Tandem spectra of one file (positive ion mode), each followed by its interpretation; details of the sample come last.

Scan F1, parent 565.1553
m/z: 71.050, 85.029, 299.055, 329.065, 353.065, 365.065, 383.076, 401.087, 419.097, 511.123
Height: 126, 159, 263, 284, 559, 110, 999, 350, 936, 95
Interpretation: Tentatively 6-C-[2-O-rhamnopyranosyl-(1''->2')]-xylopyranosylluteolin, CC1OC(OC2C(c3c(O)cc4oc(-c5ccc(O)c(O)c5)cc(=O)c4c3O)OCC(O)C2O)C(O)C(O)C1O or a related isomer (C26H28O14, [M+H]+). Class: Flavonoids. Eluted at 4.5 min.
Annotated peaks: 71.050 C4H7O+; 85.029 C4H5O2+; 299.055 C16H11O6+; 329.065 C17H13O7+; 353.065 C19H13O7+; 383.076 C20H15O8+; 401.087 C20H17O9+; 419.097 C20H19O10+; 511.123 C26H23O11+
Chance of each structure for C26H28O14 [M+H]+: CC1OC(OC2C(c3c(O)cc4oc(-c5ccc(O)c(O)c5)cc(=O)c4c3O)OC(CO)C2O)C(O)C(O)C1O: 0.06; 6-C-[2-O-rhamnopyranosyl-(1''->2')]-xylopyranosylluteolin, CC1OC(OC2C(c3c(O)cc4oc(-c5ccc(O)c(O)c5)cc(=O)c4c3O)OCC(O)C2O)C(O)C(O)C1O: 0.04; something else: 0.90

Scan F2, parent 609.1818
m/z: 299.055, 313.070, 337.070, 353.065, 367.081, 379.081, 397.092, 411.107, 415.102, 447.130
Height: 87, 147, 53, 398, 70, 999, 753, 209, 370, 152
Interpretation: Likely formula C28H32O15 ([M+H]+, ion C28H33O15+). Eluted at 4.5 min.
Annotated peaks: 299.055 C16H11O6+; 313.070 C17H13O6+; 337.070 C19H13O6+; 353.065 C19H13O7+; 367.081 C20H15O7+; 397.092 C21H17O8+; 411.107 C22H19O8+; 415.102 C21H19O9+; 447.130 C22H23O10+

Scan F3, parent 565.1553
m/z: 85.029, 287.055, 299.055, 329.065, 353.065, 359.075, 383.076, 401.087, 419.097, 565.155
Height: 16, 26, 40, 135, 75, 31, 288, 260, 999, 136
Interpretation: Tentatively 6-C-[2-O-rhamnopyranosyl-(1''->2')]-xylopyranosylluteolin, CC1OC(OC2C(c3c(O)cc4oc(-c5ccc(O)c(O)c5)cc(=O)c4c3O)OCC(O)C2O)C(O)C(O)C1O or a related isomer (C26H28O14, [M+H]+). Class: Flavonoids. Eluted at 4.5 min.
Annotated peaks: 299.055 C16H11O6+; 329.065 C17H13O7+; 353.065 C19H13O7+; 383.076 C20H15O8+; 401.087 C20H17O9+; 419.097 C20H19O10+; 565.155 C26H29O14+ (precursor)
Chance of each structure for C26H28O14 [M+H]+: CC1OC(OC2C(c3c(O)cc4oc(-c5ccc(O)c(O)c5)cc(=O)c4c3O)OC(CO)C2O)C(O)C(O)C1O: 0.06; 6-C-[2-O-rhamnopyranosyl-(1''->2')]-xylopyranosylluteolin, CC1OC(OC2C(c3c(O)cc4oc(-c5ccc(O)c(O)c5)cc(=O)c4c3O)OCC(O)C2O)C(O)C(O)C1O: 0.04; something else: 0.90

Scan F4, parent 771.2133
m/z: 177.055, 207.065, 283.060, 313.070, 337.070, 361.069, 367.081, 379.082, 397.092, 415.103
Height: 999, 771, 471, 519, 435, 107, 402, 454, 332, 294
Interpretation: Ion formula C37H39O18+; adduct and structure open. Class: Flavonoids. This scan alone may not settle the call. Eluted at 4.5 min.
Annotated peaks: 177.055 C10H9O3+; 207.065 C11H11O4+; 283.060 C16H11O5+; 313.070 C17H13O6+; 337.070 C19H13O6+; 361.069 C21H13O6+; 367.081 C20H15O7+; 379.082 C21H15O7+; 397.092 C21H17O8+; 415.103 C21H19O9+

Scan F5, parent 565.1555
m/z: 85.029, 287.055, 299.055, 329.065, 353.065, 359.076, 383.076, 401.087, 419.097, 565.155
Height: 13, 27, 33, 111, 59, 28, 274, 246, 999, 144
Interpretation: Tentatively 6-C-[2-O-rhamnopyranosyl-(1''->2')]-xylopyranosylluteolin, CC1OC(OC2C(c3c(O)cc4oc(-c5ccc(O)c(O)c5)cc(=O)c4c3O)OCC(O)C2O)C(O)C(O)C1O or a related isomer (C26H28O14, [M+H]+). Class: Flavonoids. Eluted at 4.5 min.
Annotated peaks: 329.065 C17H13O7+; 353.065 C19H13O7+; 383.076 C20H15O8+; 401.087 C20H17O9+; 419.097 C20H19O10+; 565.155 C26H29O14+ (precursor)
Chance of each structure for C26H28O14 [M+H]+: CC1OC(OC2C(c3c(O)cc4oc(-c5ccc(O)c(O)c5)cc(=O)c4c3O)OC(CO)C2O)C(O)C(O)C1O: 0.06; 6-C-[2-O-rhamnopyranosyl-(1''->2')]-xylopyranosylluteolin, CC1OC(OC2C(c3c(O)cc4oc(-c5ccc(O)c(O)c5)cc(=O)c4c3O)OCC(O)C2O)C(O)C(O)C1O: 0.04; something else: 0.90

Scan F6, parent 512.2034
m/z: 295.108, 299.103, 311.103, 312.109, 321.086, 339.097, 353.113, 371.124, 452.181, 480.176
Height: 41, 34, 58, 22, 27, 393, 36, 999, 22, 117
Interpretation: Tentative composition C23H34N3O8S+. This scan alone may not settle the call. Eluted at 4.6 min.

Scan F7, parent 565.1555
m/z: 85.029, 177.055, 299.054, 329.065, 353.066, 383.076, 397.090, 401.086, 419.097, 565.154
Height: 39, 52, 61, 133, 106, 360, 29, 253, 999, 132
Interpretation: Tentatively 6-C-[2-O-rhamnopyranosyl-(1''->2')]-xylopyranosylluteolin, CC1OC(OC2C(c3c(O)cc4oc(-c5ccc(O)c(O)c5)cc(=O)c4c3O)OCC(O)C2O)C(O)C(O)C1O or a related isomer (C26H28O14, [M+H]+). Class: Flavonoids. Eluted at 4.6 min.
Annotated peaks: 177.055 C10H9O3+; 299.054 C16H11O6+; 329.065 C17H13O7+; 353.066 C19H13O7+; 383.076 C20H15O8+; 401.086 C20H17O9+; 419.097 C20H19O10+; 565.154 C26H29O14+ (precursor)
Chance of each structure for C26H28O14 [M+H]+: CC1OC(OC2C(c3c(O)cc4oc(-c5ccc(O)c(O)c5)cc(=O)c4c3O)OC(CO)C2O)C(O)C(O)C1O: 0.06; 6-C-[2-O-rhamnopyranosyl-(1''->2')]-xylopyranosylluteolin, CC1OC(OC2C(c3c(O)cc4oc(-c5ccc(O)c(O)c5)cc(=O)c4c3O)OCC(O)C2O)C(O)C(O)C1O: 0.04; something else: 0.90

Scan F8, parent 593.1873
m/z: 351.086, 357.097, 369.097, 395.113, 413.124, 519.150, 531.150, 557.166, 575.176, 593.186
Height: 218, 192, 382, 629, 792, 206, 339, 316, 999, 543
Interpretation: Tentatively COc1ccc(-c2cc(=O)c3c(O)c(C4CC(O)C(O)C(C)O4)c(OC4OC(CO)C(O)C(O)C4O)cc3o2)cc1O or a related isomer (C28H32O14, [M+H]+). Class: Flavonoids. Eluted at 4.6 min.
Annotated peaks: 351.086 C20H15O6+; 357.097 C19H17O7+; 369.097 C20H17O7+; 395.113 C22H19O7+; 413.124 C22H21O8+; 519.150 C25H27O12+; 531.150 C26H27O12+; 557.166 C28H29O12+; 575.176 C28H31O13+; 593.186 C28H33O14+ (precursor)

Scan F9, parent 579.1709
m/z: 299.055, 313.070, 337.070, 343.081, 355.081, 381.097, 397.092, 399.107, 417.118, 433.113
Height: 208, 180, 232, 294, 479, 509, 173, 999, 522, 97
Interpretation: Tentatively Farobin a, CC1OC(c2c(OC3OC(CO)C(O)C(O)C3O)cc3oc(-c4ccc(O)c(O)c4)cc(=O)c3c2O)CC(O)C1O or a related isomer (C27H30O14, [M+H]+). Class: Flavonoids. Eluted at 4.6 min.
Annotated peaks: 299.055 C16H11O6+; 313.070 C17H13O6+; 337.070 C19H13O6+; 343.081 C18H15O7+; 355.081 C19H15O7+; 381.097 C21H17O7+; 397.092 C21H17O8+; 399.107 C21H19O8+; 417.118 C21H21O9+; 433.113 C21H21O10+

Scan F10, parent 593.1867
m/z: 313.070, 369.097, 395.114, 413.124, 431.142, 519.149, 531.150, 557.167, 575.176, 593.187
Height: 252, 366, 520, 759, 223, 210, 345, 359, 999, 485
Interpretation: Tentatively COc1ccc(-c2cc(=O)c3c(O)c(C4CC(O)C(O)C(C)O4)c(OC4OC(CO)C(O)C(O)C4O)cc3o2)cc1O or a related isomer (C28H32O14, [M+H]+). Class: Flavonoids. Eluted at 4.6 min.
Annotated peaks: 313.070 C17H13O6+; 369.097 C20H17O7+; 395.114 C22H19O7+; 413.124 C22H21O8+; 519.149 C25H27O12+; 531.150 C26H27O12+; 557.167 C28H29O12+; 575.176 C28H31O13+; 593.187 C28H33O14+ (precursor)

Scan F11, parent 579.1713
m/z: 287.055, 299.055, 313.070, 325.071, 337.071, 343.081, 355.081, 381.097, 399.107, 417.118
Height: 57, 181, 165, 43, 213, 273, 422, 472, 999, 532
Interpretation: Tentatively Farobin a, CC1OC(c2c(OC3OC(CO)C(O)C(O)C3O)cc3oc(-c4ccc(O)c(O)c4)cc(=O)c3c2O)CC(O)C1O or a related isomer (C27H30O14, [M+H]+). Class: Flavonoids. Eluted at 4.6 min.
Annotated peaks: 287.055 C15H11O6+; 299.055 C16H11O6+; 313.070 C17H13O6+; 325.071 C18H13O6+; 337.071 C19H13O6+; 343.081 C18H15O7+; 355.081 C19H15O7+; 381.097 C21H17O7+; 399.107 C21H19O8+; 417.118 C21H21O9+

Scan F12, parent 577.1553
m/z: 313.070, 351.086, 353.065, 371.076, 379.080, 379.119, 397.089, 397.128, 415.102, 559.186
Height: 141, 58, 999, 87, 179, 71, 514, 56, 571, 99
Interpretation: Likely formula C27H28O14 ([M+H]+, ion C27H29O14+). Class: Flavonoids. Eluted at 4.6 min.
Annotated peaks: 313.070 C17H13O6+; 351.086 C20H15O6+; 353.065 C19H13O7+; 371.076 C19H15O8+; 379.080 C21H15O7+; 379.119 C22H19O6+; 397.128 C22H21O7+; 415.102 C21H19O9+

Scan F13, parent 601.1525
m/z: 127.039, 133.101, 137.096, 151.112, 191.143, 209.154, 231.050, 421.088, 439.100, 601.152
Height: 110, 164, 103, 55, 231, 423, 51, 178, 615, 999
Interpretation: Tentative composition C27H30NaO14+. This scan alone may not settle the call. Eluted at 4.6 min.
Annotated peaks: 127.039 C6H7O3+; 133.101 C10H13+; 137.096 C9H13O+; 151.112 C10H15O+; 191.143 C13H19O+; 209.154 C13H21O2+; 231.050 C9H11O7+; 421.088 C21H18NaO8+; 439.100 C21H20NaO9+; 601.152 C27H30NaO14+ (precursor)
Chance of each structure for C27H30O14 [M+Na]+: CC1OC(OCC2OC(Oc3c(-c4ccccc4)oc4cc(O)cc(O)c4c3=O)C(O)C(O)C2O)C(O)C(O)C1O: 0.08; CC1OC(OCC2OC(Oc3cc(O)c4c(=O)c(O)c(-c5ccccc5)oc4c3)C(O)C(O)C2O)C(O)C(O)C1O: 0.06; CC1OC(OC2C(Oc3ccc(-c4coc5cc(O)cc(O)c5c4=O)cc3)OC(CO)C(O)C2O)C(O)C(O)C1O: 0.03; something else: 0.83

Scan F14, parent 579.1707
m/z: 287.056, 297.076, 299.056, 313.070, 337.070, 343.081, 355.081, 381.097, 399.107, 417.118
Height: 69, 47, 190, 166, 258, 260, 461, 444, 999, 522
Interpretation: Tentatively Farobin a, CC1OC(c2c(OC3OC(CO)C(O)C(O)C3O)cc3oc(-c4ccc(O)c(O)c4)cc(=O)c3c2O)CC(O)C1O or a related isomer (C27H30O14, [M+H]+). Class: Flavonoids. Eluted at 4.6 min.
Annotated peaks: 287.056 C15H11O6+; 297.076 C17H13O5+; 299.056 C16H11O6+; 313.070 C17H13O6+; 337.070 C19H13O6+; 343.081 C18H15O7+; 355.081 C19H15O7+; 381.097 C21H17O7+; 399.107 C21H19O8+; 417.118 C21H21O9+

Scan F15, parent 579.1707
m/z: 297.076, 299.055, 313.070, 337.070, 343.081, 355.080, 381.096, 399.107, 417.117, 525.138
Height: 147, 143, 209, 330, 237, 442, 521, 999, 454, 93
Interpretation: Tentatively Farobin a, CC1OC(c2c(OC3OC(CO)C(O)C(O)C3O)cc3oc(-c4ccc(O)c(O)c4)cc(=O)c3c2O)CC(O)C1O or a related isomer (C27H30O14, [M+H]+). Class: Flavonoids. Eluted at 4.6 min.
Annotated peaks: 297.076 C17H13O5+; 299.055 C16H11O6+; 313.070 C17H13O6+; 337.070 C19H13O6+; 343.081 C18H15O7+; 355.080 C19H15O7+; 381.096 C21H17O7+; 399.107 C21H19O8+; 417.117 C21H21O9+; 525.138 C27H25O11+

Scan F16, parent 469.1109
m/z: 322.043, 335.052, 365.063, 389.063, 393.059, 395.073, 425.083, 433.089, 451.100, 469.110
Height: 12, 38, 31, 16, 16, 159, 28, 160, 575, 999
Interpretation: Tentatively COc1cc(-c2cc(=O)c3c(O)c(C4OC(C)C(O)C(O)C4O)c(O)cc3o2)ccc1O or a related isomer (C22H22O10, [M+Na]+). Class: Flavonoids. Eluted at 4.7 min.
Annotated peaks: 335.052 C17H12NaO6+; 365.063 C18H14NaO7+; 395.073 C19H16NaO8+; 425.083 C20H18NaO9+; 451.100 C22H20NaO9+; 469.110 C22H22NaO10+ (precursor)

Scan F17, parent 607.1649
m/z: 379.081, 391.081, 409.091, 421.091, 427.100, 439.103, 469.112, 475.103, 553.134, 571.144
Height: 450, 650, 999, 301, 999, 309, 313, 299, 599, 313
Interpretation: Likely formula C28H30O15 ([M+H]+, ion C28H31O15+). Class: Flavonoids. Eluted at 4.7 min.
Annotated peaks: 379.081 C21H15O7+; 409.091 C22H17O8+; 439.103 C23H19O9+; 469.112 C24H21O10+; 475.103 C26H19O9+; 553.134 C28H25O12+; 571.144 C28H27O13+
Chance of each structure for C28H30O15 [M+H]+: Vicenin-1 6''-O-acetate, CC(=O)OCC1OC(c2c(O)c(C3OCC(O)C(O)C3O)c(O)c3c(=O)cc(-c4ccc(O)cc4)oc23)C(O)C(O)C1O: 0.26; something else: 0.74

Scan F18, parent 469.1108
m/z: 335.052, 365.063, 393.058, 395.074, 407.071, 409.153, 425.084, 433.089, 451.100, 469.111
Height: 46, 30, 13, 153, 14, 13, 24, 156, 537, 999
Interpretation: Tentatively COc1cc(-c2cc(=O)c3c(O)c(C4OC(C)C(O)C(O)C4O)c(O)cc3o2)ccc1O or a related isomer (C22H22O10, [M+Na]+). Class: Flavonoids. Eluted at 4.7 min.
Annotated peaks: 335.052 C17H12NaO6+; 365.063 C18H14NaO7+; 395.074 C19H16NaO8+; 425.084 C20H18NaO9+; 451.100 C22H20NaO9+; 469.111 C22H22NaO10+ (precursor)

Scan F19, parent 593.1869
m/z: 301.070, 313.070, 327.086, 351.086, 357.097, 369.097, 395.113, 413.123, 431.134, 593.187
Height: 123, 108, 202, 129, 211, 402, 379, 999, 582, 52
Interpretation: Likely formula C28H32O14 ([M+H]+, ion C28H33O14+). Class: Flavonoids. Eluted at 4.7 min.
Annotated peaks: 301.070 C16H13O6+; 313.070 C17H13O6+; 327.086 C18H15O6+; 351.086 C20H15O6+; 357.097 C19H17O7+; 369.097 C20H17O7+; 395.113 C22H19O7+; 413.123 C22H21O8+; 431.134 C22H23O9+; 593.187 C28H33O14+ (precursor)
Chance of each structure for C28H32O14 [M+H]+: COc1cc(-c2cc(=O)c3c(O)c(C4CC(O)C(O)C(C)O4)c(OC4OC(CO)C(O)C(O)C4O)cc3o2)ccc1O: 0.18; Torosaflavone B 3'-O-glucopyranoside, COc1ccc(-c2cc(=O)c3c(O)c(C4CC(O)C(O)C(C)O4)c(O)cc3o2)cc1OC1OC(CO)C(O)C(O)C1O: 0.05; something else: 0.77

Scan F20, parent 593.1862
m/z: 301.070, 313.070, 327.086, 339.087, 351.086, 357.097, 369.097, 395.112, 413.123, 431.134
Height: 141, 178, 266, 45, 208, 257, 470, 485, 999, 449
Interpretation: Likely formula C28H32O14 ([M+H]+, ion C28H33O14+). Class: Flavonoids. Eluted at 4.7 min.
Annotated peaks: 301.070 C16H13O6+; 313.070 C17H13O6+; 327.086 C18H15O6+; 339.087 C19H15O6+; 351.086 C20H15O6+; 357.097 C19H17O7+; 369.097 C20H17O7+; 395.112 C22H19O7+; 413.123 C22H21O8+; 431.134 C22H23O9+
Chance of each structure for C28H32O14 [M+H]+: COc1cc(-c2cc(=O)c3c(O)c(C4CC(O)C(O)C(C)O4)c(OC4OC(CO)C(O)C(O)C4O)cc3o2)ccc1O: 0.18; Torosaflavone B 3'-O-glucopyranoside, COc1ccc(-c2cc(=O)c3c(O)c(C4CC(O)C(O)C(C)O4)c(O)cc3o2)cc1OC1OC(CO)C(O)C(O)C1O: 0.05; something else: 0.77

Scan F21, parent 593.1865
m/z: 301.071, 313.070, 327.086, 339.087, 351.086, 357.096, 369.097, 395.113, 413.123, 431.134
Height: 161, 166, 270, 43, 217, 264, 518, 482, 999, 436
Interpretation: Likely formula C28H32O14 ([M+H]+, ion C28H33O14+). Class: Flavonoids. Eluted at 4.8 min.
Annotated peaks: 301.071 C16H13O6+; 313.070 C17H13O6+; 327.086 C18H15O6+; 339.087 C19H15O6+; 351.086 C20H15O6+; 357.096 C19H17O7+; 369.097 C20H17O7+; 395.113 C22H19O7+; 413.123 C22H21O8+; 431.134 C22H23O9+
Chance of each structure for C28H32O14 [M+H]+: COc1cc(-c2cc(=O)c3c(O)c(C4CC(O)C(O)C(C)O4)c(OC4OC(CO)C(O)C(O)C4O)cc3o2)ccc1O: 0.18; Torosaflavone B 3'-O-glucopyranoside, COc1ccc(-c2cc(=O)c3c(O)c(C4CC(O)C(O)C(C)O4)c(O)cc3o2)cc1OC1OC(CO)C(O)C(O)C1O: 0.05; something else: 0.77

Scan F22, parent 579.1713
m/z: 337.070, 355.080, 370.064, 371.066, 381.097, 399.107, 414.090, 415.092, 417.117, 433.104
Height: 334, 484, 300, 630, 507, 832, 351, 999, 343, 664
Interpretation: Tentative composition C27H31O14+. Class: Flavonoids. Eluted at 4.8 min.
Annotated peaks: 337.070 C19H13O6+; 355.080 C19H15O7+; 381.097 C21H17O7+; 399.107 C21H19O8+; 417.117 C21H21O9+
Chance of each structure for C27H30O14 [M+H]+: Farobin a, CC1OC(c2c(OC3OC(CO)C(O)C(O)C3O)cc3oc(-c4ccc(O)c(O)c4)cc(=O)c3c2O)CC(O)C1O: 0.10; Farobin b, CC1OC(c2c(O)cc3oc(-c4ccc(OC5OC(CO)C(O)C(O)C5O)c(O)c4)cc(=O)c3c2O)CC(O)C1O: 0.05; CC1OC(c2c(OC3OC(CO)C(O)C(O)C3O)cc3oc(-c4ccc(O)cc4)cc(=O)c3c2O)C(O)C(O)C1O: 0.05; COc1cc2oc(-c3ccc(O)cc3)cc(=O)c2c(O)c1C1OCC(O)C(O)C1OC1OC(CO)C(O)C(O)C1O: 0.04; something else: 0.76

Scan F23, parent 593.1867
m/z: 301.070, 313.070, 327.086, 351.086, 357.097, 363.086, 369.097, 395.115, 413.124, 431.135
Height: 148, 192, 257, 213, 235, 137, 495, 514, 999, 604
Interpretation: Likely formula C28H32O14 ([M+H]+, ion C28H33O14+). Class: Flavonoids. Eluted at 4.8 min.
Annotated peaks: 301.070 C16H13O6+; 313.070 C17H13O6+; 327.086 C18H15O6+; 351.086 C20H15O6+; 357.097 C19H17O7+; 369.097 C20H17O7+; 413.124 C22H21O8+; 431.135 C22H23O9+
Chance of each structure for C28H32O14 [M+H]+: COc1cc(-c2cc(=O)c3c(O)c(C4CC(O)C(O)C(C)O4)c(OC4OC(CO)C(O)C(O)C4O)cc3o2)ccc1O: 0.18; Torosaflavone B 3'-O-glucopyranoside, COc1ccc(-c2cc(=O)c3c(O)c(C4CC(O)C(O)C(C)O4)c(O)cc3o2)cc1OC1OC(CO)C(O)C(O)C1O: 0.05; something else: 0.77

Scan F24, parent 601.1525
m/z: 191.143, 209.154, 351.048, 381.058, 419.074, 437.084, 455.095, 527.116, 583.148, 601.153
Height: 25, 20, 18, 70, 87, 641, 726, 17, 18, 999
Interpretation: [M+Na]+ of C27H30O14; probably isovitexin 2''-O-rhamnoside, CC1OC(OC2C(c3c(O)cc4oc(-c5ccc(O)cc5)cc(=O)c4c3O)OC(CO)C(O)C2O)C(O)C(O)C1O or a near isomer. Eluted at 4.8 min.
Annotated peaks: 381.058 C18H14NaO8+; 419.074 C21H16NaO8+; 437.084 C21H18NaO9+; 455.095 C21H20NaO10+; 601.153 C27H30NaO14+ (precursor)
Chance of each structure for C27H30O14 [M+Na]+: Isovitexin 7-O-rhamnoside, CC1OC(Oc2cc3oc(-c4ccc(O)cc4)cc(=O)c3c(O)c2C2OC(CO)C(O)C(O)C2O)C(O)C(O)C1O: 0.06; isovitexin 2''-O-rhamnoside, CC1OC(OC2C(c3c(O)cc4oc(-c5ccc(O)cc5)cc(=O)c4c3O)OC(CO)C(O)C2O)C(O)C(O)C1O: 0.04; something else: 0.90

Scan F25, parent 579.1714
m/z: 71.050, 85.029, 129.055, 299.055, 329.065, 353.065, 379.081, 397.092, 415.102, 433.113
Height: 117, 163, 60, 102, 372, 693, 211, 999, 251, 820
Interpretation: Tentatively CC1OC(OC2C(c3c(O)cc4oc(-c5ccc(O)c(O)c5)cc(=O)c4c3O)OC(C)C(O)C2O)C(O)C(O)C1O or a related isomer (C27H30O14, [M+H]+). Class: Flavonoids. Eluted at 4.8 min.
Annotated peaks: 71.050 C4H7O+; 85.029 C4H5O2+; 129.055 C6H9O3+; 299.055 C16H11O6+; 329.065 C17H13O7+; 353.065 C19H13O7+; 397.092 C21H17O8+; 415.102 C21H19O9+; 433.113 C21H21O10+
Chance of each structure for C27H30O14 [M+H]+: CC1OC(OC2C(c3c(O)cc4oc(-c5ccc(O)c(O)c5)cc(=O)c4c3O)OC(C)C(O)C2O)C(O)C(O)C1O: 0.24; something else: 0.76

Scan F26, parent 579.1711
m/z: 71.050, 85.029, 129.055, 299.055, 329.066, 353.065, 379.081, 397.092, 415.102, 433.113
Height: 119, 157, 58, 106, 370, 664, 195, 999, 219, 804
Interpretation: Tentatively CC1OC(OC2C(c3c(O)cc4oc(-c5ccc(O)c(O)c5)cc(=O)c4c3O)OC(C)C(O)C2O)C(O)C(O)C1O or a related isomer (C27H30O14, [M+H]+). Class: Flavonoids. Eluted at 4.8 min.
Annotated peaks: 71.050 C4H7O+; 85.029 C4H5O2+; 129.055 C6H9O3+; 299.055 C16H11O6+; 329.066 C17H13O7+; 353.065 C19H13O7+; 397.092 C21H17O8+; 415.102 C21H19O9+; 433.113 C21H21O10+
Chance of each structure for C27H30O14 [M+H]+: CC1OC(OC2C(c3c(O)cc4oc(-c5ccc(O)c(O)c5)cc(=O)c4c3O)OC(C)C(O)C2O)C(O)C(O)C1O: 0.24; something else: 0.76

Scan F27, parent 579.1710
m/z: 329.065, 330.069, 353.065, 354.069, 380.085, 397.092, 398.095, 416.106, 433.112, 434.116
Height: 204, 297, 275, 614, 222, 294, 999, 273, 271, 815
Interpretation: Likely formula C27H30O14 ([M+H]+, ion C27H31O14+). Some main peaks are unassigned, so the spectrum may be mixed. Eluted at 4.8 min.

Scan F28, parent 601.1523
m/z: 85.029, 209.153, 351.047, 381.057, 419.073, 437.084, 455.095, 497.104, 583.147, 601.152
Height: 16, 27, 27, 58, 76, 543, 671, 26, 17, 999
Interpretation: [M+Na]+ of C27H30O14; probably isovitexin 2''-O-rhamnoside, CC1OC(OC2C(c3c(O)cc4oc(-c5ccc(O)cc5)cc(=O)c4c3O)OC(CO)C(O)C2O)C(O)C(O)C1O or a near isomer. Eluted at 4.8 min.
Annotated peaks: 209.153 C13H21O2+; 381.057 C18H14NaO8+; 419.073 C21H16NaO8+; 437.084 C21H18NaO9+; 455.095 C21H20NaO10+; 601.152 C27H30NaO14+ (precursor)
Chance of each structure for C27H30O14 [M+Na]+: Isovitexin 7-O-rhamnoside, CC1OC(Oc2cc3oc(-c4ccc(O)cc4)cc(=O)c3c(O)c2C2OC(CO)C(O)C(O)C2O)C(O)C(O)C1O: 0.06; isovitexin 2''-O-rhamnoside, CC1OC(OC2C(c3c(O)cc4oc(-c5ccc(O)cc5)cc(=O)c4c3O)OC(CO)C(O)C2O)C(O)C(O)C1O: 0.04; something else: 0.90

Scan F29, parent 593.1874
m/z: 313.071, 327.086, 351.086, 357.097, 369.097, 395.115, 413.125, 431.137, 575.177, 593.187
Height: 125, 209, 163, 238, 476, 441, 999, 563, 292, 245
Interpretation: Likely formula C28H32O14 ([M+H]+, ion C28H33O14+). Class: Flavonoids. Eluted at 4.9 min.
Annotated peaks: 313.071 C17H13O6+; 327.086 C18H15O6+; 351.086 C20H15O6+; 357.097 C19H17O7+; 369.097 C20H17O7+; 413.125 C22H21O8+; 575.177 C28H31O13+; 593.187 C28H33O14+ (precursor)
Chance of each structure for C28H32O14 [M+H]+: COc1cc(-c2cc(=O)c3c(O)c(C4CC(O)C(O)C(C)O4)c(OC4OC(CO)C(O)C(O)C4O)cc3o2)ccc1O: 0.18; Torosaflavone B 3'-O-glucopyranoside, COc1ccc(-c2cc(=O)c3c(O)c(C4CC(O)C(O)C(C)O4)c(O)cc3o2)cc1OC1OC(CO)C(O)C(O)C1O: 0.05; something else: 0.77

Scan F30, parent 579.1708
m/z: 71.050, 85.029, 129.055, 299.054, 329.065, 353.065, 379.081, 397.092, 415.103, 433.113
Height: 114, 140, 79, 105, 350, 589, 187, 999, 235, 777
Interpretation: Tentatively CC1OC(OC2C(c3c(O)cc4oc(-c5ccc(O)c(O)c5)cc(=O)c4c3O)OC(C)C(O)C2O)C(O)C(O)C1O or a related isomer (C27H30O14, [M+H]+). Class: Flavonoids. Eluted at 4.9 min.
Annotated peaks: 71.050 C4H7O+; 85.029 C4H5O2+; 129.055 C6H9O3+; 299.054 C16H11O6+; 329.065 C17H13O7+; 353.065 C19H13O7+; 397.092 C21H17O8+; 415.103 C21H19O9+; 433.113 C21H21O10+
Chance of each structure for C27H30O14 [M+H]+: CC1OC(OC2C(c3c(O)cc4oc(-c5ccc(O)c(O)c5)cc(=O)c4c3O)OC(C)C(O)C2O)C(O)C(O)C1O: 0.24; something else: 0.76

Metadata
Organism: Saccharum officinarum
Mass spectrometer: Orbitrap Fusion
Study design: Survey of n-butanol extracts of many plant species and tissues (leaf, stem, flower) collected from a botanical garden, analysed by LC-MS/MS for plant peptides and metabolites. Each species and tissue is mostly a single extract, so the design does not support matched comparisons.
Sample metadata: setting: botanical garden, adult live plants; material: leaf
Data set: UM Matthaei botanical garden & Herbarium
